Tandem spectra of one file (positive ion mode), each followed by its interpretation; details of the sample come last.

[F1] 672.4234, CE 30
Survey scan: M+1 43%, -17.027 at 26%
86.0964, 33
89.0595, 24
125.0000, 17
133.0863, 25
184.0731, 1000 <C5H15NO4P+>
185.0760, 15
244.7325, 11
672.4205, 48 <C35H63NO9P+ precursor>
Interpretation: Ion C35H63NO9P+, likely [M+H]+ of C35H62NO9P; structure open. Class: Glycerophospholipids. (p = 0.85). RT = 205 s

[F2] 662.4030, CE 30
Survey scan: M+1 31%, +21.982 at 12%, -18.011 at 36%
86.0962, 36
123.1166, 49 <C9H15+>
140.9026, 14
184.0424, 16
184.0731, 1000 <C5H15NO4P+>
185.0759, 17
216.1236, 59
226.1318, 15
294.3563, 15
298.2010, 16
306.6960, 16
413.7575, 19
662.4064, 67 <C33H61NO10P+ precursor>
Interpretation: Ion C33H61NO10P+, likely [M+H]+ of C33H60NO10P; structure open. Class: Glycerophospholipids. (p = 0.89). RT = 205 s

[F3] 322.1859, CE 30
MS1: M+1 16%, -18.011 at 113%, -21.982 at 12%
55.0542, 847 <C4H7+>
57.0332, 1000 <C3H5O+>
111.0798, 730 <C7H11O+>
233.0463, 953
Interpretation: Ion formula C14H28NO7+; adduct and structure open. This scan alone may not settle the call. (p = 0.95). RT = 205 s

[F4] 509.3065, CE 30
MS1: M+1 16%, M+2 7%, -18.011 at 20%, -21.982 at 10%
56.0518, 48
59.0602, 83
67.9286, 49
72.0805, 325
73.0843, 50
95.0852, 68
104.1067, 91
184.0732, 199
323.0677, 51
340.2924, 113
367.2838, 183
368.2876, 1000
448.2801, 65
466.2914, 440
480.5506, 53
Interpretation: Ion formula C24H47NO8P+; adduct and structure open. Class: Glycerophospholipids. What was isolated is the M+1 isotope of that ion. (p = 0.98). RT = 205 s

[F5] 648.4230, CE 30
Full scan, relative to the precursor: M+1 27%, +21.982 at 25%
86.0967, 25
184.0730, 1000 <C5H15NO4P+>
185.0776, 30
439.2849, 15
648.4192, 38 <C33H63NO9P+ precursor>
Interpretation: Tentative composition C33H63NO9P+. RT = 206 s

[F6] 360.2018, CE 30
88.1119, 1000 <C5H14N+>
123.0806, 473 <C8H11O+>
170.9339, 355
197.9042, 373
Interpretation: Tentative composition C17H30NO7+. This ion alone may not settle the call. (p = 0.63) The spectrum may be mixed. RT = 206 s

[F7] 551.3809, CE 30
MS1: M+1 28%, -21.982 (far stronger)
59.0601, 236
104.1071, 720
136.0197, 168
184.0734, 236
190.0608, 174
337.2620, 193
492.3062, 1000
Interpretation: Losses from the precursor: C3H9N to 492.3062. Small ions: 104.1071 C5H14NO+, 59.0601 C2H7N2+. RT = 206 s

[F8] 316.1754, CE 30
60.0443, 624 <C2H6NO+>
102.0912, 472 <C5H12NO+>
111.0798, 267 <C7H11O+>
123.1175, 260 <C9H15+>
298.3094, 1000
304.8715, 293
Interpretation: Ion formula C15H26NO6+; adduct and structure open. This scan alone may not settle the call. (p = 0.91) The spectrum may be mixed. RT = 206 s

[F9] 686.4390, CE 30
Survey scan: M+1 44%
86.0962, 26
142.0000, 15
184.0415, 22
184.0519, 36
184.0731, 1000 <C5H15NO4P+>
185.0750, 30
216.1191, 17
627.3126, 16
686.4335, 17 <C36H65NO9P+ precursor>
Interpretation: Tentative composition C36H65NO9P+. Class: Glycerophospholipids. (p = 0.63). RT = 206 s

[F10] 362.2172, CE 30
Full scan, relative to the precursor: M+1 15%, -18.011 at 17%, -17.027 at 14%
97.0646, 890 <C6H9O+>
99.0440, 1000 <C5H7O2+>
101.0600, 448 <C5H9O2+>
113.0596, 732 <C6H9O2+>
149.0708, 381
153.8635, 364
Interpretation: Ion C17H32NO7+, likely [M+NH4]+ of C17H28O7; structure open. (p = 0.70). RT = 207 s.
Ranked candidates for C17H28O7 [M+NH4]+: 11% [6-oxo-6-(2-prop-2-enoyloxyethoxy)hexyl] 6-hydroxyhexanoate, C=CC(=O)OCCOC(=O)CCCCCOC(=O)CCCCCO; 4% C=CC(=O)OCCCOC(C1COC(C)(C)O1)C1COC(C)(C)O1; 85% something else

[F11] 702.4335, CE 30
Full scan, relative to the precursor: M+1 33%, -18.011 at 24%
86.0961, 27
89.0595, 32
125.0004, 11
133.0859, 33
184.0732, 1000 <C5H15NO4P+>
702.4363, 59 <C36H65NO10P+ precursor>
Interpretation: A weak lead: PS 30:3, C36H64NO10P, [M+H]+. (p = 0.54). RT = 207 s

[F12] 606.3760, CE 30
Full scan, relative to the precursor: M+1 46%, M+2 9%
72.0805, 15
80.0689, 12
86.0961, 34
87.0771, 11
184.0425, 18
184.0730, 1000 <C5H15NO4P+>
203.1387, 12
212.0379, 13
437.3251, 20
606.3710, 62 <C30H57NO9P+ precursor>
Interpretation: Tentative composition C30H57NO9P+. Class: Glycerophospholipids. This scan alone may not settle the call. (p = 0.78). RT = 207 s

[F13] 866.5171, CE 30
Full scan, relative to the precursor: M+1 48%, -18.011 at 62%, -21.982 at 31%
104.1069, 11
123.1172, 12
124.9999, 25
166.1586, 13
184.0731, 1000 <C5H15NO4P+>
185.0765, 20
683.4316, 14
778.4249, 10
820.4845, 14
866.5291, 40
Interpretation: Tentative composition C46H77NO12P+. (p = 0.62). RT = 207 s.
Ranked candidates for C46H76NO12P [M+H]+: 22% CCC=CCC(O)C=CC=CC=CC=CC(O)C(O)CCCC(=O)OCC(COP(=O)([O-])OCC[N+](C)(C)C)OC(=O)CCCCCCCCc1oc(CCC)c(C)c1C; 20% CCC=CCC(O)C=CC=CC=CC=CC(O)C(O)CCCC(=O)OC(COC(=O)CCCCCCCCc1oc(CCC)c(C)c1C)COP(=O)([O-])OCC[N+](C)(C)C; 58% something else

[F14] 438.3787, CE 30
71.0855, 306 <C5H11+>
85.1006, 189 <C6H13+>
89.0596, 836
133.0856, 1000
239.1485, 559 <C10H23O6+>
379.2848, 830
Interpretation: Tentatively 2-[2-[2-[2-(2-tridecoxyethoxy)ethoxy]ethoxy]ethoxy]ethanol, CCCCCCCCCCCCCOCCOCCOCCOCCOCCO or a related isomer (C23H48O6, [M+NH4]+). Class: Organooxygen compounds. (p = 0.52) The spectrum may be mixed. RT = 207 s.
Ranked candidates for C23H48O6 [M+NH4]+: 44% 2-[2-[2-[2-(2-tridecoxyethoxy)ethoxy]ethoxy]ethoxy]ethanol, CCCCCCCCCCCCCOCCOCCOCCOCCOCCO; 56% something else

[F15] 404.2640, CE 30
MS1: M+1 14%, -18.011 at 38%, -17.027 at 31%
59.0605, 340
88.1122, 1000 <C5H14N+>
99.0440, 511 <C5H7O2+>
121.9679, 305
163.1387, 292
184.7769, 325
Interpretation: Tentative composition C20H38NO7+. This scan alone may not settle the call. (p = 0.89). RT = 207 s

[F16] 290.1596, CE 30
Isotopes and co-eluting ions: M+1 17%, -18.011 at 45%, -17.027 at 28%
57.0698, 253 <C4H9+>
111.0823, 186
115.0759, 178 <C6H11O2+>
120.1297, 182
127.0755, 358 <C7H11O2+>
169.0862, 1000 <C9H13O3+>
185.1166, 259 <C10H17O3+>
Interpretation: Tentative composition C13H24NO6+. (p = 0.83). RT = 207 s.
Ranked candidates for C13H23NO6 [M+H]+: 10% diethyl 2-[(2S)-4-methyl-1-nitropentan-2-yl]propanedioate, CCOC(=O)C(C(=O)OCC)C(CC(C)C)C[N+](=O)[O-]; 4% CCOC(=O)C(C(=O)OCC)C(C[N+](=O)[O-])C(C)(C)C; 86% something else

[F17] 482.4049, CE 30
59.0605, 110
62.0601, 130
89.0594, 1000
133.0856, 808
141.8192, 137
177.1125, 271
208.1686, 111 <C13H22NO+>
283.1749, 409 <C12H27O7+>
310.2989, 131
340.2932, 175
341.2965, 703
Interpretation: Tentatively CCCCCCCCCCCCCOCCOCCOCCOCCOCCOCCO or a related isomer (C25H52O7, [M+NH4]+). Class: Organooxygen compounds. (p = 0.51) The spectrum may be mixed. RT = 207 s.
Ranked candidates for C25H52O7 [M+NH4]+: 30% CCCCCCCCCCCCCOCCOCCOCCOCCOCCOCCO; 7% CCCCCCCCCCCC(C)OCCOCCOCCOCCOCCOCCO (in silico); 63% something else

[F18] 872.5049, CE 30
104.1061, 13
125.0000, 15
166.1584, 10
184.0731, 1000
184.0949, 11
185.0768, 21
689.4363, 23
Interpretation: Tentative composition C46H76NNaO11P+. This ion alone may not settle the call. (p = 0.74) The spectrum may be mixed. RT = 207 s

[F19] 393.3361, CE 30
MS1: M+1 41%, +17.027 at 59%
83.0853, 156 <C6H11+>
109.1011, 255 <C8H13+>
127.1116, 1000 <C8H15O+>
221.0544, 118
267.2313, 159 <C17H31O2+>
305.2498, 161
341.0254, 150
347.9127, 131
393.3380, 191 <C25H45O3+ precursor>
Interpretation: Tentative composition C25H45O3+. (p = 0.63). RT = 207 s

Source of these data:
Source: Caenorhabditis elegans
MS platform: Thermo Orbitrap ID-X Tribrid
Time: day 1 adult
Material: whole worms (day 1 adults)
Genotype: wild type
Method: positive mode lipidomics, C18
Medium: NGM plates with OP50, 51 mM NaCl
Run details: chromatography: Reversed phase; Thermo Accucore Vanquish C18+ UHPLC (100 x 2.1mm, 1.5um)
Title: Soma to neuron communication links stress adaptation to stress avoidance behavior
